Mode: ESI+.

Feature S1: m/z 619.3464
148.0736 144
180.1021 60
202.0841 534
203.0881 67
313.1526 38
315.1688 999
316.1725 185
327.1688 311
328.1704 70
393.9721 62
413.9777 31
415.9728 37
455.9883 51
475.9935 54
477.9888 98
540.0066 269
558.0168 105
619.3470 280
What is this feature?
[M+Na]+ of C33H48N4O6, probably Stercobilinogen, CCC1C(=O)NC(Cc2[nH]c(Cc3[nH]c(CC4NC(=O)C(C)C4CC)c(C)c3CCC(=O)O)c(CCC(=O)O)c2C)C1C. (p = 0.71). It comes off at 364 s.
Candidates for C33H48N4O6 [M+Na]+, with the chance of each: 0.71 Stercobilinogen, CCC1C(=O)NC(Cc2[nH]c(Cc3[nH]c(CC4NC(=O)C(C)C4CC)c(C)c3CCC(=O)O)c(CCC(=O)O)c2C)C1C; 0.29 other

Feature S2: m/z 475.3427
133.1022 305 C10H13+
145.1019 341 C11H13+
159.1174 303 C12H15+
161.1332 273 C12H17+
163.1496 273 C12H19+
173.1342 680 C13H17+
175.1484 344 C13H19+
185.1338 288 C14H17+
187.1488 999 C14H19+
189.1642 347 C14H21+
191.1431 268 C13H19O+
199.1501 304 C15H19+
201.1633 470 C15H21+
233.1531 619 C15H21O2+
247.1702 418 C16H23O2+
393.3157 334 C28H41O+ loss of CH6O4
425.2236 359
427.2375 554
What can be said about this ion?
C29H47O5+; most likely C29H46O5 as [M+H]+. No structure assigned. Likely class: Prenol lipids. (p = 0.90). It comes off at 353 s.

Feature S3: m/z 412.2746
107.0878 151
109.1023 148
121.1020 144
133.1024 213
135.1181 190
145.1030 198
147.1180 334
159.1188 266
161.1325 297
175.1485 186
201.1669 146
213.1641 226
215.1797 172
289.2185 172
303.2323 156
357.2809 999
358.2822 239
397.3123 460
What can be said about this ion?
By mass alone: 147.1180 C11H15+, 135.1181 C10H15+, 133.1024 C10H13+, 121.1020 C9H13+, 109.1023 C8H13+. No confident formula. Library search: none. It comes off at 401 s.

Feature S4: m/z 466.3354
75.0277 842 C3H7S+
95.0870 213 C7H11+
107.0858 278 C8H11+
133.1025 233 C10H13+
135.1183 217 C10H15+
147.1166 335 C11H15+
149.1335 205 C11H17+
159.1172 417 C12H15+
161.1345 508 C12H17+
175.1501 266 C13H19+
201.1641 195 C15H21+
213.1643 292 C16H21+
215.1791 213 C16H23+
321.2563 547 C24H33+ loss of C3H15NO3S
339.2696 999 C24H35O+ loss of C3H13NO2S
340.2732 339
418.3317 461 C26H44NO3+ loss of CH4S
430.3143 868 C27H44NOS+ loss of 2 H2O
Which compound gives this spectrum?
Tentatively CSCCNC(=O)CCC(C)C1CCC2C3CCC4CC(O)CCC4(C)C3CC(O)C12C or a related isomer (C27H47NO3S, [M+H]+). Likely class: Steroids and steroid derivatives. (p = 0.52). It comes off at 372 s.
Candidates for C27H47NO3S [M+H]+, with the chance of each: 0.33 CSCCNC(=O)CCC(C)C1CCC2C3CCC4CC(O)CCC4(C)C3CC(O)C12C; 0.06 CSCCNC(=O)CCC(C)C1CCC2C3C(O)CC4CC(O)CCC4(C)C3CCC12C; 0.61 other

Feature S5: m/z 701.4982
255.2114 36
273.2222 61 C19H29O+
297.2220 197 C21H29O+
298.2248 44
315.2327 838 C21H31O2+
316.2360 200
317.2451 52
333.2434 999 C21H33O3+
334.2465 236
335.2556 56
351.2541 158 C21H35O4+
352.2576 36
Which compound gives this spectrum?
Best ion formula, uncertain: C42H69O8+. Likely class: Steroids and steroid derivatives. (p = 0.78). It comes off at 360 s.

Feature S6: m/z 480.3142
75.0275 463 C3H7S+
92.0536 236 C3H10NS+
159.1171 228 C12H15+
174.0962 194 C8H16NOS+
209.1328 228 C16H17+
227.1431 352 C16H19O+
317.2270 474 C24H29+ loss of C3H17NO4S
335.2378 999 C24H31O+ loss of C3H15NO3S
336.2412 211
337.2522 401 C24H33O+ loss of C3H13NO3S
353.2484 458 C24H33O2+ loss of C3H13NO2S
355.2622 204 C24H35O2+ loss of C3H11NO2S
426.2822 364
428.2999 244
444.2939 453 C27H42NO2S+ loss of 2 H2O
446.3073 292
462.3035 362 C27H44NO3S+ loss of H2O
480.3136 214 precursor
Annotation?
[M+H]+ of C27H45NO4S, probably CSCCNC(=O)CCC(C)C1CCC2C3C(=O)CC4CC(O)CCC4(C)C3CC(O)C12C. Likely class: Steroids and steroid derivatives. (p = 0.72). It comes off at 347 s.
Candidates for C27H45NO4S [M+H]+, with the chance of each: 0.72 CSCCNC(=O)CCC(C)C1CCC2C3C(=O)CC4CC(O)CCC4(C)C3CC(O)C12C; 0.28 other

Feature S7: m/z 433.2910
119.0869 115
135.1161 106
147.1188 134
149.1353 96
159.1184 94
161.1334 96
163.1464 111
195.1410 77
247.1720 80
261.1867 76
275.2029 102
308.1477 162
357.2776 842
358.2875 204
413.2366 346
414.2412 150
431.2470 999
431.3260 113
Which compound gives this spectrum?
Best ion formula, uncertain: C24H42NaO5+. This ion alone may not settle the call. It comes off at 410 s.

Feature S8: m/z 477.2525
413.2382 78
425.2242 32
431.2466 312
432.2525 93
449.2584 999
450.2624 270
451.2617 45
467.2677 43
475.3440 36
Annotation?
Precursor loses CO to 449.2584, CH2O2 to 431.2466. No confident formula. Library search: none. It comes off at 365 s.

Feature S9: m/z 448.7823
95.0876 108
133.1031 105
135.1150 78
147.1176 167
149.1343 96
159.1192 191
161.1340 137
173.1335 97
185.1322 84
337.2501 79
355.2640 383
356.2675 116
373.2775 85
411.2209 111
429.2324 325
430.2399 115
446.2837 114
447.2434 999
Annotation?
By mass alone: 161.1340 C12H17+, 149.1343 C11H17+. No confident formula. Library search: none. It comes off at 339 s.

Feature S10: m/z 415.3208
107.0857 162 C8H11+
119.0873 181 C9H11+
121.1023 293 C9H13+
133.1013 344 C10H13+
135.1180 271 C10H15+
145.1012 208 C11H13+
147.1184 450 C11H15+
149.1325 308 C11H17+
159.1174 248 C12H15+
161.1328 508 C12H17+
163.1487 155 C12H19+
175.1489 295 C13H19+
215.1804 156 C16H23+
357.2801 999 C24H37O2+ loss of C3H6O
358.2844 403
375.2475 156
397.3097 183 C27H41O2+ loss of H2O
415.3207 187 precursor
Best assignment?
Tentatively CC(CCC(=O)OCCCO)C1CCC2C3CCC4CC(O)CCC4(C)C3CC(O)C12C or a related isomer (C27H46O5, [M+H-2H2O]+). Likely class: Steroids and steroid derivatives. (p = 0.61). It comes off at 373 s.
Candidates, with the chance of each: 0.26 CC(CCC(=O)OCCCO)C1CCC2C3CCC4CC(O)CCC4(C)C3CC(O)C12C as [M+H-2H2O]+; 0.14 CC(CCC(=O)OCCCO)C1CCC2C3C(O)CC4CC(O)CCC4(C)C3CCC12C as [M+H-2H2O]+; 0.07 C=CCOC(=O)CCC(C)C1CCC2C3CCC4CC(O)CCC4(C)C3CC(O)C12C as [M+H-H2O]+; 0.03 COCCOC(=O)CCC(C)C1CCC2C3CCC4CC(O)CCC4(C)C3CC(O)C12C as [M+H-2H2O]+; 0.50 other

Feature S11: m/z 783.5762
161.1325 35
221.1557 32
243.2104 32
309.2578 316 C23H33+
310.2613 79
321.2575 31
337.2531 159 C24H33O+
338.2548 48
339.2669 95 C24H35O+
355.2638 745 C24H35O2+
356.2678 202
357.2796 999 C24H37O2+
358.2823 235
373.2750 966 C24H37O3+
374.2781 234
375.2867 92
391.2843 439 C24H39O4+
392.2894 119
Annotation?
Best ion formula, uncertain: C48H79O8+. (p = 0.59). It comes off at 380 s.
Candidates for C48H78O8 [M+H]+, with the chance of each: 0.29 CC(CCC(=O)OC1CCC2(C)C(C1)CC(O)C1C2CC(O)C2(C)C(C(C)CCC(=O)O)CCC12)C1CCC2C3CCC4CC(O)CCC4(C)C3CC(O)C12C; 0.14 CC(CCC(=O)O)C1CCC2C3C(O)CC4CC(OC(=O)CCC(C)C5CCC6C7C(O)CC8CC(O)CCC8(C)C7CC(O)C56C)CCC4(C)C3CCC12C; 0.04 CC(CCC(=O)OC1CCC2(C)C(C1)CC(O)C1C2CC(O)C2(C)C(C(C)CCC(=O)O)CCC12)C1CCC2C3C(O)CC4CC(O)CCC4(C)C3CCC12C; 0.53 other

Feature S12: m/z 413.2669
105.0704 26 C8H9+
107.0874 24 C8H11+
109.1029 20 C8H13+
119.0859 36 C9H11+
133.1010 21
135.1168 30 C10H15+
145.1037 27
147.1159 42
149.1318 21
159.1177 40 C12H15+
161.1339 47 C12H17+
175.1479 25
187.1483 22
201.1650 22 C15H21+
261.1815 25 C15H26NaO2+ loss of C9H12O2
357.2787 107
397.3128 45
413.2680 999 precursor
Identity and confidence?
Best ion formula, uncertain: C24H38NaO4+. Likely class: Steroids and steroid derivatives. (p = 0.84). It comes off at 379 s.
Candidates for C24H38O4 [M+Na]+, with the chance of each: 0.11 Apocholic acid, CC(CCC(=O)O)C1CCC2=C3CCC4CC(O)CCC4(C)C3CC(O)C21C; 0.06 3beta,6beta-Dihydroxychol-4-en-24-oic Acid, CC(CCC(=O)O)C1CCC2C3CC(O)C4=CC(O)CCC4(C)C3CCC12C; 0.04 3alpha,7beta-Dihydroxy-5beta-chol-22-en-24-oic Acid, CC(C=CC(=O)O)C1CCC2C3C(O)CC4CC(O)CCC4(C)C3CCC12C; 0.79 other

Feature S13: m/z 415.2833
95.0874 207 C7H11+
107.0860 229 C8H11+
109.1027 180 C8H13+
119.0870 312 C9H11+
133.0663 265 C9H9O+
133.1033 216 C10H13+
145.1013 235 C11H13+
147.1169 253 C11H15+
159.1168 189
161.1335 166 C12H17+
213.1636 218
215.1811 198 C16H23+
289.2154 212
357.2791 809
358.2830 270
397.3108 531
413.2370 243
415.2807 999 precursor
Best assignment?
Tentatively ChenoDeoxyCholic acid, CC(CCC(=O)O)C1CCC2C3C(O)CC4CC(O)CCC4(C)C3CCC12C or a related isomer (C24H40O4, [M+Na]+). Likely class: Steroids and steroid derivatives. (p = 0.58). It comes off at 405 s.
Candidates for C24H40O4 [M+Na]+, with the chance of each: 0.07 Deoxycholic acid, CC(CCC(=O)O)C1CCC2C3CCC4CC(O)CCC4(C)C3CC(O)C12C; 0.04 ChenoDeoxyCholic acid, CC(CCC(=O)O)C1CCC2C3C(O)CC4CC(O)CCC4(C)C3CCC12C; 0.89 other

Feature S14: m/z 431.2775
109.1010 57
131.0863 40 C10H11+
135.1165 38
145.1006 53
147.1175 87 C11H15+
159.1156 98
161.1327 60 C12H17+
185.1304 39
199.1422 38
213.1645 41
271.2057 40
355.2644 88
407.2077 54
413.2489 43
413.3029 51
427.2387 45
429.2590 156
431.2788 999 precursor
What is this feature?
Best ion formula, uncertain: C24H40NaO5+. (p = 0.81). It comes off at 354 s.

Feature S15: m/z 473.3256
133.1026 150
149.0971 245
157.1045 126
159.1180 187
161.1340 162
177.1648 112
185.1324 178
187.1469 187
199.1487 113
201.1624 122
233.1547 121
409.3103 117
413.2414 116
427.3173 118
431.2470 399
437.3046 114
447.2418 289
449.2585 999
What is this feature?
Best ion formula, uncertain: C29H45O5+. It comes off at 370 s.

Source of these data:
Organism: Rattus norvegicus
Mass spectrometer: impact
This injection: method: C18 reversed-phase UHPLC, positive mode, Bruker maXis Impact; material: cecal content
Tags: GNPS, Metabolomics
